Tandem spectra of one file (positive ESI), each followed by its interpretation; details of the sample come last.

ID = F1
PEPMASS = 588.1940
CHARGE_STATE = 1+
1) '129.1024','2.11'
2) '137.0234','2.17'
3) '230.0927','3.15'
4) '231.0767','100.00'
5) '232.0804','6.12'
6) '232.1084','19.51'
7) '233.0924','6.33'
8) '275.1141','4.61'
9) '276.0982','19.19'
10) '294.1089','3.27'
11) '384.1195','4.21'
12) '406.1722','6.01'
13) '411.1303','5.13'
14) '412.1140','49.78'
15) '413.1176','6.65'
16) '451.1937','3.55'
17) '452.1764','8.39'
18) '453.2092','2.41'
Tentative composition C26H30N5O11+. Likely class: Carboxylic acids and derivatives. RT 2.7 min.
Annotated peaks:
m/z 231.0767 C12H11N2O3+
m/z 232.1084 C12H14N3O2+
m/z 233.0924 C12H13N2O3+
m/z 275.1141 C13H15N4O3+
m/z 276.0982 C13H14N3O4+
m/z 384.1195 C19H18N3O6+
m/z 412.1140 C20H18N3O7+ (C6H12N2O4 lost)
m/z 452.1764 C19H26N5O8+ (C7H4O3 lost)

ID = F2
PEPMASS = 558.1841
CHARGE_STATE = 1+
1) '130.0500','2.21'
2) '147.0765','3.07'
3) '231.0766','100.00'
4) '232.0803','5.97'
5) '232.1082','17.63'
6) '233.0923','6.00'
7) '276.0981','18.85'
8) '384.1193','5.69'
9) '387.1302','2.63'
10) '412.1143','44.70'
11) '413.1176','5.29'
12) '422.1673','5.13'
Tentative composition C25H28N5O10+. This ion alone may not settle the call. RT 2.7 min.
Annotated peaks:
m/z 231.0766 C12H11N2O3+
m/z 232.1082 C12H14N3O2+
m/z 233.0923 C12H13N2O3+
m/z 276.0981 C13H14N3O4+
m/z 384.1193 C19H18N3O6+ (C6H10N2O4 lost)
m/z 412.1143 C20H18N3O7+ (C5H10N2O3 lost)
m/z 422.1673 C18H24N5O7+ (C7H4O3 lost)

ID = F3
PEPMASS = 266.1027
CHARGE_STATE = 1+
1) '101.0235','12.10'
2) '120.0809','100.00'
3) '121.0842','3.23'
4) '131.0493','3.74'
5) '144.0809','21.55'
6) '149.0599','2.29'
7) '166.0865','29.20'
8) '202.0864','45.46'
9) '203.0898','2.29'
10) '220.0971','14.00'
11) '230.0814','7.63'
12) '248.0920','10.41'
Likely N-succinyl-phenylalanine, O=C(O)CCC(=O)NC(Cc1ccccc1)C(=O)O (C13H15NO5, [M+H]+). Likely class: Carboxylic acids and derivatives. RT 2.7 min.
Possible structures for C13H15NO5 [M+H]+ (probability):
N-succinyl-phenylalanine, O=C(O)CCC(=O)NC(Cc1ccccc1)C(=O)O: 74%
something else: 26%
Annotated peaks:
m/z 101.0235 C4H5O3+ (piece *C(=O)CCC(=O)O)
m/z 120.0809 C8H10N+ phenylalanine immonium
m/z 144.0809 C10H10N+ (C3H6O5 lost)
m/z 166.0865 C9H12NO2+ (piece *NC(Cc1ccccc1)C(=O)O)
m/z 202.0864 C12H12NO2+ (CH2O2 + H2O lost)
m/z 220.0971 C12H14NO3+ (CH2O2 lost)
m/z 230.0814 C13H12NO3+ (2 H2O lost)
m/z 248.0920 C13H14NO4+ (H2O lost)

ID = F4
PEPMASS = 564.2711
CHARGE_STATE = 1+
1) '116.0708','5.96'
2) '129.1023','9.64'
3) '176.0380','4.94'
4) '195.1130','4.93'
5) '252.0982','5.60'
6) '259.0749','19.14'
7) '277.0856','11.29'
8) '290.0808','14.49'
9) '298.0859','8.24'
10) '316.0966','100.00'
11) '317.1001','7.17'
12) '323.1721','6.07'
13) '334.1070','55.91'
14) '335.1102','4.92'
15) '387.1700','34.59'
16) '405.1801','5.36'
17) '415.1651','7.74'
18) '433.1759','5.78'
Fragments with one fitting formula: 129.1023 C6H13N2O+, 116.0708 C5H10NO2+. Formula candidates: C31H38N3O7+ (score 0.19, explains 97%). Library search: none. RT 2.7 min.

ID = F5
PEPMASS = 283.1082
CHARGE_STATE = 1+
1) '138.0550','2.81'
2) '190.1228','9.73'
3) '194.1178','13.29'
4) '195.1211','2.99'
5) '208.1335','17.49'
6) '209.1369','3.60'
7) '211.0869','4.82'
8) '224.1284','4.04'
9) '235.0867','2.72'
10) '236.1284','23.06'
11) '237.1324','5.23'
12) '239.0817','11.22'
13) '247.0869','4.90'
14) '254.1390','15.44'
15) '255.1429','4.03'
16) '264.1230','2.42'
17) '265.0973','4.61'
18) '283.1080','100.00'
Ion C16H15N2O3+, likely [M+H]+ of C16H14N2O3; structure open. RT 2.7 min.

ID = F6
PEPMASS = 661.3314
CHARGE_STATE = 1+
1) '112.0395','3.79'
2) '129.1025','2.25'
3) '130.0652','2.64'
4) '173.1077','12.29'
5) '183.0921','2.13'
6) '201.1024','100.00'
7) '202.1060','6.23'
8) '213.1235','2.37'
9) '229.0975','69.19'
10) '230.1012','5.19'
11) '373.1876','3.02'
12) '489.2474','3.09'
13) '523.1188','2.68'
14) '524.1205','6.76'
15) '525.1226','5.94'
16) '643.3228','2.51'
Fragments with one fitting formula: 173.1077 C11H13N2+. Formula candidates: C34H49N2O11+ (score 0.14, explains 82%). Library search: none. RT 2.7 min.

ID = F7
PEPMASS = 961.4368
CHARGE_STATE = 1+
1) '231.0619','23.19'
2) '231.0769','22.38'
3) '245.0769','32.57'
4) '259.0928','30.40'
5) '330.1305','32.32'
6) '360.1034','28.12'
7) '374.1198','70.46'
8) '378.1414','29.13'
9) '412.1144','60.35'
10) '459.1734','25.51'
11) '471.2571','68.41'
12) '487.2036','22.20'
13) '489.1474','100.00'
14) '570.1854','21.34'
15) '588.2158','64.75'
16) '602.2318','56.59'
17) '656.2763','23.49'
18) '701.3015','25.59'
Tentative composition C40H65N8O19+. RT 2.8 min.
Annotated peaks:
m/z 231.0769 C12H11N2O3+

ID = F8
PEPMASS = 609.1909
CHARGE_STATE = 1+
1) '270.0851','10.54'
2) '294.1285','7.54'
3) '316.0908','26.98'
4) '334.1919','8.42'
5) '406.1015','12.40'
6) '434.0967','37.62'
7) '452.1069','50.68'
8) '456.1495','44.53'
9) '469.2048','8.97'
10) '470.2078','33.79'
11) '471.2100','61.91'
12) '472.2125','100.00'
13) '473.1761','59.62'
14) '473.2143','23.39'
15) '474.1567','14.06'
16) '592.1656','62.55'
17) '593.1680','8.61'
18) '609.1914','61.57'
Tentative composition C26H30N6NaO10+. This ion alone may not settle the call. RT 2.8 min.
Annotated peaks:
m/z 270.0851 C12H13N3NaO3+
m/z 316.0908 C13H15N3NaO5+
m/z 334.1919 C21H24N3O+
m/z 592.1656 C26H27N5NaO10+ (NH3 lost)
m/z 609.1914 C26H30N6NaO10+ precursor

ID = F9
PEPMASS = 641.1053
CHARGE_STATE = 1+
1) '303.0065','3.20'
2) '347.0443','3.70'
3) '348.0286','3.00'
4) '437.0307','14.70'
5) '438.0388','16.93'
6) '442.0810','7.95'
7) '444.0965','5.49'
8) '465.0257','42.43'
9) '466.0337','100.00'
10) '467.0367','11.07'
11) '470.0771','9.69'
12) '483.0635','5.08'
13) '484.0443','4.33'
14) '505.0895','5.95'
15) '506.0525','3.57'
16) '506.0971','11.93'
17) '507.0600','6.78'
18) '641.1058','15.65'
Formula candidates: C32H21N2O13+ (score 0.09, explains 100%). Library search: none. RT 2.8 min.

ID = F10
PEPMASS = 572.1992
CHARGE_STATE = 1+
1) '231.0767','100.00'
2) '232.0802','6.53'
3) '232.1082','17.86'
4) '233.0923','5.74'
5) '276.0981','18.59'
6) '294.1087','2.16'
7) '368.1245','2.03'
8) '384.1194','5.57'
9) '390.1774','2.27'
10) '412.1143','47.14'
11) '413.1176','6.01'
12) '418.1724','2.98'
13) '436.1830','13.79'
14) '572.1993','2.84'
Tentative composition C26H30N5O10+. This ion alone may not settle the call. RT 2.8 min.
Annotated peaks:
m/z 231.0767 C12H11N2O3+
m/z 232.1082 C12H14N3O2+
m/z 233.0923 C12H13N2O3+
m/z 276.0981 C13H14N3O4+
m/z 384.1194 C19H18N3O6+ (C7H12N2O4 lost)
m/z 412.1143 C20H18N3O7+ (C6H12N2O3 lost)
m/z 436.1830 C19H26N5O7+ (C7H4O3 lost)
m/z 572.1993 C26H30N5O10+ precursor

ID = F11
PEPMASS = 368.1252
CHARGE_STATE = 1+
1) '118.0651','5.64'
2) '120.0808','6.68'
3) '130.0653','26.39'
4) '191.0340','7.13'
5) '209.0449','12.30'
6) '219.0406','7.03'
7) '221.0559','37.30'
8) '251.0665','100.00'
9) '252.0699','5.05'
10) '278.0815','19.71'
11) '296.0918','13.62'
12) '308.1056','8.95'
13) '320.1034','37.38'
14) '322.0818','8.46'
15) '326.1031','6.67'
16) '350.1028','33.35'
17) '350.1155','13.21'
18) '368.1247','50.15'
Tentative composition C19H18N3O5+. RT 2.9 min.
Annotated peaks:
m/z 118.0651 C8H8N+
m/z 120.0808 C8H10N+
m/z 130.0653 C9H8N+
m/z 191.0340 C10H7O4+ (C9H11N3O lost)
m/z 209.0449 C10H9O5+ (C9H9N3 lost)
m/z 219.0406 C10H7N2O4+ (C9H11NO lost)
m/z 221.0559 C10H9N2O4+ (C9H9NO lost)
m/z 251.0665 C11H11N2O5+ (C8H7N lost)
m/z 278.0815 C17H12NO3+ (C2H6N2O2 lost)
m/z 296.0918 C17H14NO4+ (C2H4N2O lost)
m/z 320.1034 C18H14N3O3+ (CH4O2 lost)
m/z 322.0818 C17H12N3O4+ (C2H6O lost)
m/z 326.1031 C18H16NO5+ (CH2N2 lost)
m/z 350.1155 C19H16N3O4+ (H2O lost)
m/z 368.1247 C19H18N3O5+ precursor

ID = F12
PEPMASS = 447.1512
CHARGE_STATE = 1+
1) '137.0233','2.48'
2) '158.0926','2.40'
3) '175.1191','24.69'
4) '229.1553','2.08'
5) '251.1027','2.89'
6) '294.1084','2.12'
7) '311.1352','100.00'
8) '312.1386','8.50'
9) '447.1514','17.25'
Tentative composition C23H24N2NaO6+. This ion alone may not settle the call. RT 2.9 min.
Annotated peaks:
m/z 311.1352 C16H20N2NaO3+ (C7H4O3 lost)
m/z 447.1514 C23H24N2NaO6+ precursor

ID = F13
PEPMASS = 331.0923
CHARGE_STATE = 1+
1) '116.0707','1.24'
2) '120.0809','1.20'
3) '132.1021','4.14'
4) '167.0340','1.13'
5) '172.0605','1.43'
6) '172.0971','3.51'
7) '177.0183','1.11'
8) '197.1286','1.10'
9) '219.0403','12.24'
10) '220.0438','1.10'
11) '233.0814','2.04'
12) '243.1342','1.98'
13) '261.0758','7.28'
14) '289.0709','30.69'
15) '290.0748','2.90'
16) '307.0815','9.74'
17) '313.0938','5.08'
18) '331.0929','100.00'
Fragments with one fitting formula: 172.0971 C8H14NO3+, 132.1021 C6H14NO2+. No confident formula. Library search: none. RT 2.9 min.

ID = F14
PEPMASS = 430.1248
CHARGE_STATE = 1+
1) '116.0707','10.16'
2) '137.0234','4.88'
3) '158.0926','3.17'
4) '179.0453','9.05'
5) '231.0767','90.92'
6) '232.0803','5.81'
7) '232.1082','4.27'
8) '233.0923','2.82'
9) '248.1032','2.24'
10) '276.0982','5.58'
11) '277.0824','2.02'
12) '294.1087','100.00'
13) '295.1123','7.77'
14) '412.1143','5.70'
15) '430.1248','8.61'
Formula candidates: C20H20N3O8+ (score 0.79, explains 95%); C21H24N3O3S2+ (score 0.14, explains 100%). Top candidate: [M+H]+ of C20H19N3O8. If C20H20N3O8+: peaks explained: 412.1143 C20H18N3O7+, 294.1087 C13H16N3O5+, 276.0982 C13H14N3O4+, 232.1082 C12H14N3O2+, 231.0767 C12H11N2O3+, 179.0453 C8H7N2O3+, 137.0234 C7H5O3+, 116.0707 C5H10NO2+. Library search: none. RT 2.9 min.

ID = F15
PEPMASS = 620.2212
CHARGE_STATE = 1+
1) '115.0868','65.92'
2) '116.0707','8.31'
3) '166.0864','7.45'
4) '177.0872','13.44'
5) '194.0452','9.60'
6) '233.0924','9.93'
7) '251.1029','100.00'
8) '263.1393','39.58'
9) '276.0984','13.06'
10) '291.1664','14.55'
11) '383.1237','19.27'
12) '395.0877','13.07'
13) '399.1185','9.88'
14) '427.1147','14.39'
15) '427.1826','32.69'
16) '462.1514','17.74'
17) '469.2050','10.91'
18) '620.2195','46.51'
Fragments with one fitting formula: 116.0707 C5H10NO2+, 115.0868 C5H11N2O+. No confident formula. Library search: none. RT 2.9 min.

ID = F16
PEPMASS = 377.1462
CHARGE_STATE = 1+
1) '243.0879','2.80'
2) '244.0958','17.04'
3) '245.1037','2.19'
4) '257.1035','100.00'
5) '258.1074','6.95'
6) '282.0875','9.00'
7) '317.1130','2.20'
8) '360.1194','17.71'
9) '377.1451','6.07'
Likely Riboflavin, Cc1cc2nc3c(=O)[nH]c(=O)nc-3n(CC(O)C(O)C(O)CO)c2cc1C (C17H20N4O6, [M+H]+). Likely class: Pteridines and derivatives. RT 3.0 min.
Possible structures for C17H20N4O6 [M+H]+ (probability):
Riboflavin, Cc1cc2nc3c(=O)[nH]c(=O)nc-3n(CC(O)C(O)C(O)CO)c2cc1C: 81%
something else: 19%
Annotated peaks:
m/z 257.1035 C13H13N4O2+ (piece *Cn1c2nc(=O)[nH]c(=O)c-2nc2cc(C)c(C)cc21)
m/z 282.0875 C15H12N3O3+ (C2H9NO3 lost)
m/z 360.1194 C17H18N3O6+ (NH3 lost)
m/z 377.1451 C17H21N4O6+ precursor

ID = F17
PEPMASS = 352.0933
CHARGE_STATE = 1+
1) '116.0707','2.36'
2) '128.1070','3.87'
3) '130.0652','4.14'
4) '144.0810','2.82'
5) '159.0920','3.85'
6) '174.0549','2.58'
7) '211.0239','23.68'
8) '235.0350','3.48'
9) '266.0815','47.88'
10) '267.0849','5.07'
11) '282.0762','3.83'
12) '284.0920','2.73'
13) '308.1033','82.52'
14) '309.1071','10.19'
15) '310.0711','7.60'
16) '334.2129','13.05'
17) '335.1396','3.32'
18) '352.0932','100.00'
Mass differences fit CO2 to 308.1033. Fragments with one fitting formula: 130.0652 C9H8N+. No confident formula. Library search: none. RT 3.2 min.

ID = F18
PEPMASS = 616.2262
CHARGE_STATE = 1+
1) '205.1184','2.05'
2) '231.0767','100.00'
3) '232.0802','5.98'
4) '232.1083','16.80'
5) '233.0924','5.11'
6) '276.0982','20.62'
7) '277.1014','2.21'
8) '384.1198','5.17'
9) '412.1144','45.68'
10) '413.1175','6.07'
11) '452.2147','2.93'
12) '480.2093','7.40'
Tentative composition C28H34N5O11+. Likely class: Carboxylic acids and derivatives. RT 3.4 min.
Annotated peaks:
m/z 231.0767 C12H11N2O3+
m/z 232.1083 C12H14N3O2+
m/z 233.0924 C12H13N2O3+
m/z 276.0982 C13H14N3O4+
m/z 384.1198 C19H18N3O6+
m/z 412.1144 C20H18N3O7+
m/z 480.2093 C21H30N5O8+ (C7H4O3 lost)

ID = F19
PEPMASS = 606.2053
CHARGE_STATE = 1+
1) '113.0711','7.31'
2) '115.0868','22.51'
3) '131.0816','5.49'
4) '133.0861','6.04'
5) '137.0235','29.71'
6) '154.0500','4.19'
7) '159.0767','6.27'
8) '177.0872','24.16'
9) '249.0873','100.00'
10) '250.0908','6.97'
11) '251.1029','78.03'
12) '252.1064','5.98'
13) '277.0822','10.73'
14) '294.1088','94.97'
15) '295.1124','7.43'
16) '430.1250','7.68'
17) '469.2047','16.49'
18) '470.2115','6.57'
Tentative composition C26H32N5O12+. This ion alone may not settle the call. RT 3.5 min.
Annotated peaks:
m/z 113.0711 C5H9N2O+
m/z 115.0868 C5H11N2O+
m/z 131.0816 C5H11N2O2+
m/z 133.0861 C6H13O3+
m/z 137.0235 C7H5O3+
m/z 154.0500 C7H8NO3+
m/z 159.0767 C6H11N2O3+
m/z 177.0872 C6H13N2O4+
m/z 249.0873 C12H13N2O4+
m/z 251.1029 C12H15N2O4+
m/z 277.0822 C13H13N2O5+
m/z 294.1088 C13H16N3O5+
m/z 430.1250 C20H20N3O8+ (C6H12N2O4 lost)

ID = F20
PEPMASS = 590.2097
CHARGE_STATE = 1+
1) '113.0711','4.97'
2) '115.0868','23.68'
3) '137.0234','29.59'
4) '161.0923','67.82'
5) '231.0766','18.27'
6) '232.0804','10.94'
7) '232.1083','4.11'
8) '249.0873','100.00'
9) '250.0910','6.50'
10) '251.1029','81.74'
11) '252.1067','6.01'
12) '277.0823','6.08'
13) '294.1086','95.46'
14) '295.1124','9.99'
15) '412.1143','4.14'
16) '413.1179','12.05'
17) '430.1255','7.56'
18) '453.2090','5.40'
Fragments with one fitting formula: 161.0923 C6H13N2O3+, 115.0868 C5H11N2O+. No confident formula. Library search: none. RT 3.5 min.

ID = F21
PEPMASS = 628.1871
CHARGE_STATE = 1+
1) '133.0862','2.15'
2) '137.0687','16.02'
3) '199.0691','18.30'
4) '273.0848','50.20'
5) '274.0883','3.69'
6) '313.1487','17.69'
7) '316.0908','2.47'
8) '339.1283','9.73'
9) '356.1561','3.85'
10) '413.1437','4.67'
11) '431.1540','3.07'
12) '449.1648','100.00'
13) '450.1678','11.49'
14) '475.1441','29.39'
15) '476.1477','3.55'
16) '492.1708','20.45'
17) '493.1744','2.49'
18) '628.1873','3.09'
Tentative composition C27H34NO16+. RT 3.5 min.
Annotated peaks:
m/z 273.0848 C11H15NO7+•
m/z 313.1487 C12H25O9+
m/z 339.1283 C13H23O10+
m/z 413.1437 C19H25O10+
m/z 449.1648 C19H29O12+ (C8H5NO4 lost)
m/z 475.1441 C20H27O13+ (C7H7NO3 lost)
m/z 492.1708 C20H30NO13+ (C7H4O3 lost)
m/z 628.1873 C27H34NO16+ precursor

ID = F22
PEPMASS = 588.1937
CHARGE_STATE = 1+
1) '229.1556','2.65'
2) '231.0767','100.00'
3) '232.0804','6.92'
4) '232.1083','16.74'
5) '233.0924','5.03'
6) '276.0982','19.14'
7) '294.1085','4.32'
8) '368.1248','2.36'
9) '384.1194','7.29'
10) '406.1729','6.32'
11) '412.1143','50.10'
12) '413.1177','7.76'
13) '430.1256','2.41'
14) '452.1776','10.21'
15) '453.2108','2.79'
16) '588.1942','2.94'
Tentative composition C26H30N5O11+. Likely class: Carboxylic acids and derivatives. RT 3.5 min.
Annotated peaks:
m/z 231.0767 C12H11N2O3+
m/z 232.1083 C12H14N3O2+
m/z 233.0924 C12H13N2O3+
m/z 276.0982 C13H14N3O4+
m/z 294.1085 C13H16N3O5+
m/z 384.1194 C19H18N3O6+
m/z 412.1143 C20H18N3O7+ (C6H12N2O4 lost)
m/z 452.1776 C19H26N5O8+ (C7H4O3 lost)
m/z 588.1942 C26H30N5O11+ precursor

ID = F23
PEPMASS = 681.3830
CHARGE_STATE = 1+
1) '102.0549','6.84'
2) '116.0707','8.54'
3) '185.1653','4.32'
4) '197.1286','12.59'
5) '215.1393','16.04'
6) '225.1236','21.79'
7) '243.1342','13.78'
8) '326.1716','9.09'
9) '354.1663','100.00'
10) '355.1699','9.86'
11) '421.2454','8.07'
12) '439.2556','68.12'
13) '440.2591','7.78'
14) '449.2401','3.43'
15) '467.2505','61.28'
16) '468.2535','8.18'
Ion C32H53N6O10+, likely [M+H]+ of C32H52N6O10; structure open. RT 3.9 min.
Annotated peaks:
m/z 102.0549 C4H8NO2+
m/z 116.0707 C5H10NO2+
m/z 185.1653 C10H21N2O+
m/z 197.1286 C10H17N2O2+
m/z 215.1393 C10H19N2O3+
m/z 225.1236 C11H17N2O3+
m/z 326.1716 C15H24N3O5+
m/z 354.1663 C16H24N3O6+
m/z 467.2505 C22H35N4O7+

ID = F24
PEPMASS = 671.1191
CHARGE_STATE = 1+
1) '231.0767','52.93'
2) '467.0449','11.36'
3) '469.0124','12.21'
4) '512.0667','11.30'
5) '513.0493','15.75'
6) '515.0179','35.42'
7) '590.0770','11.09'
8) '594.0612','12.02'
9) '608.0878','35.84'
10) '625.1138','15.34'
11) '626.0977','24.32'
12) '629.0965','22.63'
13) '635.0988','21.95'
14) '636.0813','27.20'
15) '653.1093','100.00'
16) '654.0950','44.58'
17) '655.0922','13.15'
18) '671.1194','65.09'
Mass differences fit NH3 to 654.0950, H2O to 653.1093, H2O + NH3 to 636.0813, CH3NO to 626.0977. Formula candidates: C23H28FN2O20+ (score 0.83, explains 100%); C26H27N2O19+ (score 0.16, explains 100%). Top candidate: [M+H]+ of C23H27FN2O20. If C23H28FN2O20+: peaks explained: 655.0922 C22H24FN2O20+, 654.0950 C23H25FNO20+, 653.1093 C23H26FN2O19+, 636.0813 C23H23FNO19+, 635.0988 C23H24FN2O18+, 629.0965 C22H26FO20+, 626.0977 C22H25FNO19+, 625.1138 C22H26FN2O18+, 608.0878 C22H23FNO18+, 590.0770 C22H21FNO17+, 469.0124 C11H14FO19+. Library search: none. RT 4.0 min.

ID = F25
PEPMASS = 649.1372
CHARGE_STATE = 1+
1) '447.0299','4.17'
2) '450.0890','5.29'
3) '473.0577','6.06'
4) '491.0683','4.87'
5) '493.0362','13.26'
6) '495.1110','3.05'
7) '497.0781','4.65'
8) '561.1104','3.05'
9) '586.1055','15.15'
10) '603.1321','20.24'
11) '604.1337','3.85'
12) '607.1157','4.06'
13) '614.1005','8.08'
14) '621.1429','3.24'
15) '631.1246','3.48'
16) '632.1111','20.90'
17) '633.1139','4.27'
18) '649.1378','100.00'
Mass differences fit NH3 to 632.1111, H2O to 631.1246, H2O + NH3 to 614.1005, CH2O2 to 603.1321. Formula candidates: C24H29N2O19+ (score 0.46, explains 96%). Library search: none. RT 4.0 min.

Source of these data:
Species: Streptomyces sp.
Instrument: Q Exactive
Material: culture extract
Time: 14 days
Method: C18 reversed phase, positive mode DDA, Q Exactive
Extract: methanol
Medium: ISP-2 agar
Dataset: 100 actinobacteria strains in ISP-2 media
